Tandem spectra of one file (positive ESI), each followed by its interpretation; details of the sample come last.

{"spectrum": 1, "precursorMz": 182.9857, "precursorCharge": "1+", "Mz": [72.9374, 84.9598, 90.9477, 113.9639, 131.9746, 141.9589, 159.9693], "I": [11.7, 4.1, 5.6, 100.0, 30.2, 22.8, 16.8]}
Reads as inorganic or metal-containing ion. Confidence 0.80. Retention time: 3.6 min.

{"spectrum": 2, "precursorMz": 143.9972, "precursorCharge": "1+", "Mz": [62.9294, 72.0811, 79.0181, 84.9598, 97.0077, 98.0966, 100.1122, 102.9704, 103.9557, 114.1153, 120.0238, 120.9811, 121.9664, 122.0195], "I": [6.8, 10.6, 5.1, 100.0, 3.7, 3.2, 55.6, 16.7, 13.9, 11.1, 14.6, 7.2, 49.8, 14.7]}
Small ions: 79.0181 C5H3O+. Retention time: 3.6 min.

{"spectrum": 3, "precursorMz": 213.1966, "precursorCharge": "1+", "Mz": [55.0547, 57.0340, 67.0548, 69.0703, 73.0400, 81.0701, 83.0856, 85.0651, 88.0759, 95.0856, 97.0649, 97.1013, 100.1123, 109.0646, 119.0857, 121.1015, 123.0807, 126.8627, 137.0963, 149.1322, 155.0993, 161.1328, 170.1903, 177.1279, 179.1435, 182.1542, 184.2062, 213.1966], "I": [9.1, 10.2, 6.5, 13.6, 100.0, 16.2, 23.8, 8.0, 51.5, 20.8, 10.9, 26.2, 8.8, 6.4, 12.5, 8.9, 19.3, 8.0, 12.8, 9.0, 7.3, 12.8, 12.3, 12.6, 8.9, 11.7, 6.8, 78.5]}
Best ion formula, uncertain: C12H25N2O+. Confidence 0.70. Retention time: 3.7 min.
Peak formulas, by exact mass: 55.0547 = C4H7+; 57.0340 = C3H5O+; 67.0548 = C5H7+; 69.0703 = C5H9+; 73.0400 = C2H5N2O+; 81.0701 = C6H9+; 83.0856 = C6H11+; 85.0651 = C5H9O+; 88.0759 = C4H10NO+; 95.0856 = C7H11+; 97.0649 = C6H9O+; 97.1013 = C7H13+; 100.1123 = C6H14N+; 109.0646 = C7H9O+; 121.1015 = C9H13+ loss of C3H12N2O; 149.1322 = C11H17+ loss of CH8N2O; 170.1903 = C11H24N+ loss of HNCO; 182.1542 = C11H20NO+ loss of CH5N; 213.1966 = C12H25N2O+ (precursor)
